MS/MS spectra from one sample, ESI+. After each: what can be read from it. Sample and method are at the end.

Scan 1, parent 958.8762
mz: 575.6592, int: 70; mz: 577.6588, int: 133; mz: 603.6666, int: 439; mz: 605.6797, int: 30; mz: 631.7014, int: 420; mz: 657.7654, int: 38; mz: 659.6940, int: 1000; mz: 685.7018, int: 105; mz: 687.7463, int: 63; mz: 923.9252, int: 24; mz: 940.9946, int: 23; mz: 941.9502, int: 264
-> Ion formula probably C61H116NO6+. This scan alone may not settle the call. Confidence 0.75. Elutes at 72.5 min.

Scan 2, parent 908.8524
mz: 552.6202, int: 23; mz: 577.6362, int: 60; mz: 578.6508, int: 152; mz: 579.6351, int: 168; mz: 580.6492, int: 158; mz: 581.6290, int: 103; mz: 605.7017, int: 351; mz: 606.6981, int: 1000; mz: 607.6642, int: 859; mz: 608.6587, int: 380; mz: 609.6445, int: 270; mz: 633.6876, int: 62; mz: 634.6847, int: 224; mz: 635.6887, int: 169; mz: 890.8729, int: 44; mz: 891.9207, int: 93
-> Ion formula probably C57H112NO6+. What was isolated is the M+2 isotope of that ion. Elutes at 72.5 min.

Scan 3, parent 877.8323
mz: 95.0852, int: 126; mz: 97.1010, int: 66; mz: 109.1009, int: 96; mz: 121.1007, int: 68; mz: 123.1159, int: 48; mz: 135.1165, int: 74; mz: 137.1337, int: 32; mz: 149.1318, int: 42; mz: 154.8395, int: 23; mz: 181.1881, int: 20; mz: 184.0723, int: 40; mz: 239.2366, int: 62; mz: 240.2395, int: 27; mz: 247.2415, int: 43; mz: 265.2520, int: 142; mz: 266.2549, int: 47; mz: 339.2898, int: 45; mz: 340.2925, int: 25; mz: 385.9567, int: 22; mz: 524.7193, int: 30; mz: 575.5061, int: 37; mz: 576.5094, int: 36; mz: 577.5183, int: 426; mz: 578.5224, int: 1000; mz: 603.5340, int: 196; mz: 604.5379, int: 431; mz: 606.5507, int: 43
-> Low-mass fragments fit 135.1165 C10H15+, 121.1007 C9H13+, 109.1009 C8H13+, 97.1010 C7H13+, 95.0852 C7H11+. Elutes at 72.5 min.

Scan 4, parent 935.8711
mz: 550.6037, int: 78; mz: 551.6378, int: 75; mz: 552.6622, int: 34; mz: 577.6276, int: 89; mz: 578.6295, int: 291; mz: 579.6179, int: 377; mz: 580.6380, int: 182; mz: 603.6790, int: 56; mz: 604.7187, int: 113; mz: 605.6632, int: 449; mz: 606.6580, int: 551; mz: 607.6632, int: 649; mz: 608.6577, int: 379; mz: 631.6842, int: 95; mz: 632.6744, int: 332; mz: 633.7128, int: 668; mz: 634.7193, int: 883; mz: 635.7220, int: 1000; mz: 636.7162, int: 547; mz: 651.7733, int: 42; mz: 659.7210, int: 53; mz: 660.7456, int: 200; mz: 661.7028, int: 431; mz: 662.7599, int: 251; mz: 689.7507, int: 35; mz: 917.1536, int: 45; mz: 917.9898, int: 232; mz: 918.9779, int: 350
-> Ion formula probably C58H115N2O6+. Another ion of the same compound would help confirm this. Elutes at 72.5 min.

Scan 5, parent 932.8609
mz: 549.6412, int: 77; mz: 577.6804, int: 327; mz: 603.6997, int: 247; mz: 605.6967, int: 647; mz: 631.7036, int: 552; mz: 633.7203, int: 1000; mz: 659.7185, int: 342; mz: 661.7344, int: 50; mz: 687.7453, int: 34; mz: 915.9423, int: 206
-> Ion formula probably C59H114NO6+. Elutes at 72.5 min.

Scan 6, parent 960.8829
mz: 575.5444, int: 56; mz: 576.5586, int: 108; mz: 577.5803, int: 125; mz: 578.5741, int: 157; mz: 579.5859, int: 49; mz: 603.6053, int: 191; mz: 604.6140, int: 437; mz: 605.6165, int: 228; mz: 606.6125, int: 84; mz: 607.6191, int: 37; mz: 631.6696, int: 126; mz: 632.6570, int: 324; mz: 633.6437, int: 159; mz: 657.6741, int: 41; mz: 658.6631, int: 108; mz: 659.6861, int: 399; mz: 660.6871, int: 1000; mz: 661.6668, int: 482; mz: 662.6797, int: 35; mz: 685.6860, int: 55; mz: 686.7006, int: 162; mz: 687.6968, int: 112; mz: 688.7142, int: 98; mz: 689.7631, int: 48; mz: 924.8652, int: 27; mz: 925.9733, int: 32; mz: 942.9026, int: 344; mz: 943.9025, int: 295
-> Ion formula probably C61H116NO6+. What was isolated is the M+2 isotope of that ion. Elutes at 72.5 min.

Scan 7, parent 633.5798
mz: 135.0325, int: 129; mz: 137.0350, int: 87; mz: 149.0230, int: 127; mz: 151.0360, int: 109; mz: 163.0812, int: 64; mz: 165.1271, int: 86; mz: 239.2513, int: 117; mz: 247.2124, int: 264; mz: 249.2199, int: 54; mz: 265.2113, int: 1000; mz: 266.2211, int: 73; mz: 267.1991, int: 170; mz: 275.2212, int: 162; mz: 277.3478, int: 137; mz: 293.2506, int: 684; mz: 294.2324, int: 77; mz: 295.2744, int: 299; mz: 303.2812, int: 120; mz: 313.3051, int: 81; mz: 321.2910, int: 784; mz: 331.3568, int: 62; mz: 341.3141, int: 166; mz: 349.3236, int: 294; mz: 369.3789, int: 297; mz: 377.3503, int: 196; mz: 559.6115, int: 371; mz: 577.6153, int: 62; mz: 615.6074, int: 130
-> Ion formula probably C41H77O4+. This scan alone may not settle the call. Much of the strong signal is not assigned to this ion. Elutes at 72.6 min.

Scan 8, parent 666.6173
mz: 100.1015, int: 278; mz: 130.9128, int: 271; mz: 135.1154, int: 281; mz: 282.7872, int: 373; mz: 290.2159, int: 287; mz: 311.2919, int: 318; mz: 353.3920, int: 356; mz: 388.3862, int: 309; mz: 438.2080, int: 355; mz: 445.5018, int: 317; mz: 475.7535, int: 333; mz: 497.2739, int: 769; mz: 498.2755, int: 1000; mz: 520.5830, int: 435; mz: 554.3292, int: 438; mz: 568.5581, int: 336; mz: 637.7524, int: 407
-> Ion formula probably C45H80NO2+. Elutes at 72.6 min.

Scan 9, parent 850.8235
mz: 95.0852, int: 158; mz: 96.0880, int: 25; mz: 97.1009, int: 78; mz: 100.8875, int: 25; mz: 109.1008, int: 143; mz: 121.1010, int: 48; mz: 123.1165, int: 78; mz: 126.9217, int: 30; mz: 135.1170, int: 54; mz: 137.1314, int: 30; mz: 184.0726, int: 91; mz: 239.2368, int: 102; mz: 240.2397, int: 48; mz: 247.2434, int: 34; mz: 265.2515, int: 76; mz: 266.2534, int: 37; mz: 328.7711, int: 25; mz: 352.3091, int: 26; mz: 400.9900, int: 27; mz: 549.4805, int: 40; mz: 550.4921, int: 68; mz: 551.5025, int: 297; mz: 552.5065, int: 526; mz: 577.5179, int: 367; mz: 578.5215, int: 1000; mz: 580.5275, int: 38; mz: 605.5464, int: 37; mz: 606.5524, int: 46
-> Ion formula probably C54H108NO5+. Elutes at 72.6 min.

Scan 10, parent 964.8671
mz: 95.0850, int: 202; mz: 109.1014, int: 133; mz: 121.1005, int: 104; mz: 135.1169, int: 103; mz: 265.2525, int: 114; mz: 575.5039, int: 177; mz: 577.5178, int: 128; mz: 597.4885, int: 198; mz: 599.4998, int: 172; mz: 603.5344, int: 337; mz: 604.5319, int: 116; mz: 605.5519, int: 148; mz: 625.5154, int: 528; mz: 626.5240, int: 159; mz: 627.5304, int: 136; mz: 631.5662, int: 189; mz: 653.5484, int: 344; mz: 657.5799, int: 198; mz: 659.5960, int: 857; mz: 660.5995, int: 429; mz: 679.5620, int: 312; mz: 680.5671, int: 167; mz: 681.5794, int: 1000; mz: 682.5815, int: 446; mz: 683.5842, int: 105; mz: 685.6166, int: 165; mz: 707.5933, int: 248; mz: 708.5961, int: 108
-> Ion formula probably C63H114NO5+. This scan alone may not settle the call. Confidence 0.73. Elutes at 72.6 min.
Peaks:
- 681.5794 = C45H77O4+
- 659.5960 = C43H79O4+
- 657.5799 = C43H77O4+
- 653.5484 = C43H73O4+
- 631.5662 = C41H75O4+
- 626.5240 = C41H70O4+•
- 605.5519 = C42H71NO+•
- 603.5344 = C39H71O4+
- 597.4885 = C39H65O4+
- 577.5178 = C37H69O4+
- 575.5039 = C37H67O4+
- 265.2525 = C18H33O+
- 135.1169 = C10H15+
- 121.1005 = C9H13+
- 109.1014 = C8H13+
- 95.0850 = C7H11+

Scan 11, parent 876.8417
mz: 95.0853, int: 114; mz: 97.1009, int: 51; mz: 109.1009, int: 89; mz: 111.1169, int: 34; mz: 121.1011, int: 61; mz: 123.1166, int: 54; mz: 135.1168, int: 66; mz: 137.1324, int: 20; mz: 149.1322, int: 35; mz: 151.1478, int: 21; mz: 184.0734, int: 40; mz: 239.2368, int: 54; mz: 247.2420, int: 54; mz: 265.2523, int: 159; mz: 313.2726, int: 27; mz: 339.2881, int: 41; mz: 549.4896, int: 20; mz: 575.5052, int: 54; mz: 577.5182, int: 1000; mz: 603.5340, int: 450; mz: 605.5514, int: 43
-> Low-mass fragments fit 135.1168 C10H15+, 123.1166 C9H15+, 121.1011 C9H13+, 109.1009 C8H13+, 97.1009 C7H13+, 95.0853 C7H11+. Elutes at 72.7 min.

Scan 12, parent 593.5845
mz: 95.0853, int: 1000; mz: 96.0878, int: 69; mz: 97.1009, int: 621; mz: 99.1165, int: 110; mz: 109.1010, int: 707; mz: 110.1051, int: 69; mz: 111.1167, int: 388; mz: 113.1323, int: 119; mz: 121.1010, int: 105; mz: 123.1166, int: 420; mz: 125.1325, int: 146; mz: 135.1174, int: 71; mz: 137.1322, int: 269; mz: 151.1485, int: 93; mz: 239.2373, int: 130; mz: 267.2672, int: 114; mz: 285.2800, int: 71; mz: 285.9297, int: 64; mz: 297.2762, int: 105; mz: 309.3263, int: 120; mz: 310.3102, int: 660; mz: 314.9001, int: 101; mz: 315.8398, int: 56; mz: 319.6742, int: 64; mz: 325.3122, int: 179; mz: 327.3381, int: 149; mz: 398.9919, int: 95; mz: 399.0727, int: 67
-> Low-mass fragments fit 151.1485 C11H19+, 137.1322 C10H17+, 125.1325 C9H17+, 123.1166 C9H15+, 121.1010 C9H13+, 113.1323 C8H17+, 111.1167 C8H15+, 109.1010 C8H13+, 99.1165 C7H15+, 97.1009 C7H13+, 95.0853 C7H11+. Elutes at 72.8 min.

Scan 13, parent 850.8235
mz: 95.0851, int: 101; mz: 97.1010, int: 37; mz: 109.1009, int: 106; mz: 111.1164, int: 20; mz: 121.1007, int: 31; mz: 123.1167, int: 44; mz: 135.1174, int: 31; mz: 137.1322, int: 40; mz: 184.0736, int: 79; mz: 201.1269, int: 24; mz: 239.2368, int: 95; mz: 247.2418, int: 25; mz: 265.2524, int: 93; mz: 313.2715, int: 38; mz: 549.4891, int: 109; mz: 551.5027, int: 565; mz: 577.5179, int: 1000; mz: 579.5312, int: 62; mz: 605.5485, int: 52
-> Low-mass fragments fit 109.1009 C8H13+, 95.0851 C7H11+. Elutes at 72.8 min.

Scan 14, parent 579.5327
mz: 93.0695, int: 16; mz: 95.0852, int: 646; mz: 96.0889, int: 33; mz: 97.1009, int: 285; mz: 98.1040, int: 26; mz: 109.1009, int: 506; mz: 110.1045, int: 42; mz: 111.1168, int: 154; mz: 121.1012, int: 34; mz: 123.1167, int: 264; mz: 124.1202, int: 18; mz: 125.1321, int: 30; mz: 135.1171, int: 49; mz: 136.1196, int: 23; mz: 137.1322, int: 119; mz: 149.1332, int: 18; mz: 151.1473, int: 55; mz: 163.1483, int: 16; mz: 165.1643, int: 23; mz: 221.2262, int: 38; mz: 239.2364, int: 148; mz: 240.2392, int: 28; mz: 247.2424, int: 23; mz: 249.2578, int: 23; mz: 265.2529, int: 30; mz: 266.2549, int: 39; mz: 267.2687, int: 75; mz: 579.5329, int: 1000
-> Ion formula probably C37H71O4+. Elutes at 72.8 min.
Peaks:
- 579.5329 = precursor
- 267.2687 = C18H35O+
- 265.2529 = C18H33O+
- 239.2364 = C16H31O+
- 221.2262 = C16H29+
- 151.1473 = C11H19+
- 137.1322 = C10H17+
- 135.1171 = C10H15+
- 125.1321 = C9H17+
- 123.1167 = C9H15+
- 121.1012 = C9H13+
- 111.1168 = C8H15+
- 109.1009 = C8H13+
- 97.1009 = C7H13+
- 95.0852 = C7H11+

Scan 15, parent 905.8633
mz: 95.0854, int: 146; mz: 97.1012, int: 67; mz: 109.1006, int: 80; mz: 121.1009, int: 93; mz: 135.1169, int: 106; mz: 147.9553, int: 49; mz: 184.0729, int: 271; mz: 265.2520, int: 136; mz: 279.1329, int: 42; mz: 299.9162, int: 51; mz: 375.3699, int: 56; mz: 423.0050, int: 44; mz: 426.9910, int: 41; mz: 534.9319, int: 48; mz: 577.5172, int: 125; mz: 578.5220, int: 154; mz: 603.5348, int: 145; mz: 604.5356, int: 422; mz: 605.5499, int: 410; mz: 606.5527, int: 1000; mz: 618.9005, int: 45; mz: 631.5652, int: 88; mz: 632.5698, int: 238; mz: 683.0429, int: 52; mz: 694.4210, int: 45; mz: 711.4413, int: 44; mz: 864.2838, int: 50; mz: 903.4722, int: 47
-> Ion formula probably C57H113N2O5+. Another ion of the same compound would help confirm this. Elutes at 72.9 min.

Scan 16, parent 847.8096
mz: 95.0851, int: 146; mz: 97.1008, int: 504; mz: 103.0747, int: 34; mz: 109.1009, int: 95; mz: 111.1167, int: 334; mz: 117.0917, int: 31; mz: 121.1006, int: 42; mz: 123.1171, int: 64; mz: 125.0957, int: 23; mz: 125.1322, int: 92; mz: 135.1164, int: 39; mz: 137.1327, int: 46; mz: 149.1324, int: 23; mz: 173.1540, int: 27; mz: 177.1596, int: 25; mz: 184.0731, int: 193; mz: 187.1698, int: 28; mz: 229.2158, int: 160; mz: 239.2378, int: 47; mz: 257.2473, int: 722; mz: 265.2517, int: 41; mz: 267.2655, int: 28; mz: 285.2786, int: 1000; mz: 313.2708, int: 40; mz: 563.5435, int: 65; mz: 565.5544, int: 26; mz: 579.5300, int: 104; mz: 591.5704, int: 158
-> Ion formula probably C55H107O5+. Elutes at 73.0 min.
Peaks:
- 591.5704 = C39H75O3+
- 285.2786 = C18H37O2+
- 265.2517 = C18H33O+
- 257.2473 = C16H33O2+
- 229.2158 = C14H29O2+
- 184.0731 = C9H12O4+•
- 137.1327 = C10H17+
- 125.1322 = C9H17+
- 123.1171 = C9H15+
- 121.1006 = C9H13+
- 111.1167 = C8H15+
- 109.1009 = C8H13+
- 97.1008 = C7H13+
- 95.0851 = C7H11+

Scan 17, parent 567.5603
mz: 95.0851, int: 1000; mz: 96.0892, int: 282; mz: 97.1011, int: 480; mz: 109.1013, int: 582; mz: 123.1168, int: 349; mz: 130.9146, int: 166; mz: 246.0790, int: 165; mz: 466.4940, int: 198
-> Ion formula probably C39H71N2+. This scan alone may not settle the call. Confidence 0.68. Elutes at 73.0 min.
Peaks:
- 123.1168 = C9H15+
- 109.1013 = C8H13+
- 97.1011 = C7H13+
- 95.0851 = C7H11+

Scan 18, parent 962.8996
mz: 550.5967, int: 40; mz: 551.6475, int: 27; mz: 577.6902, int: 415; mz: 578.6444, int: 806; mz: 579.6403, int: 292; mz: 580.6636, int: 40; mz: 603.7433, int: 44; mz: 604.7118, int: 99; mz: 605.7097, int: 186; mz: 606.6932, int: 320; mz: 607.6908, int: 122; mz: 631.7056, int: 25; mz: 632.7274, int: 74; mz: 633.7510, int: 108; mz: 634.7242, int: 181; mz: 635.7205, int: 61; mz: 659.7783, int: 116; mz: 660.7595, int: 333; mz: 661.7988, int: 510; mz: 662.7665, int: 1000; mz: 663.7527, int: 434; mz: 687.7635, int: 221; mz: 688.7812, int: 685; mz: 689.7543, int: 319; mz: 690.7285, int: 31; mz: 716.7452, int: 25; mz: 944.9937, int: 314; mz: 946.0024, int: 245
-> Ion formula probably C61H118NO6+. What was isolated is the M+2 isotope of that ion. Elutes at 73.0 min.

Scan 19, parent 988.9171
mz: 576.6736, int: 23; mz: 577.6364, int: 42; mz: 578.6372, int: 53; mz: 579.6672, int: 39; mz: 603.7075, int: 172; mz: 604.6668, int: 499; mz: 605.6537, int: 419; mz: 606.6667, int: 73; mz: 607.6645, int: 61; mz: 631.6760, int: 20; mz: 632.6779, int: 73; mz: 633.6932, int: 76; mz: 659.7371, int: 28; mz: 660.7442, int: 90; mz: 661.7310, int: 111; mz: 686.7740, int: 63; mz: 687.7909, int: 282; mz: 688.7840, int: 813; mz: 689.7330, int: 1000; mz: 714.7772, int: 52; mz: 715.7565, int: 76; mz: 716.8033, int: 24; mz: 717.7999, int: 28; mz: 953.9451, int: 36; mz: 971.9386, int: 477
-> Ion formula probably C63H120NO6+. What was isolated is the M+2 isotope of that ion. Elutes at 73.1 min.

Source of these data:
Species: Homo sapiens
MS platform: LTQ Orbitrap Velos
Material: Calu-3 2B4 cells
Time: 3 hours
Treatment: MERS-CoV delta35 mutant infection
Method: lipidomics, positive mode
Data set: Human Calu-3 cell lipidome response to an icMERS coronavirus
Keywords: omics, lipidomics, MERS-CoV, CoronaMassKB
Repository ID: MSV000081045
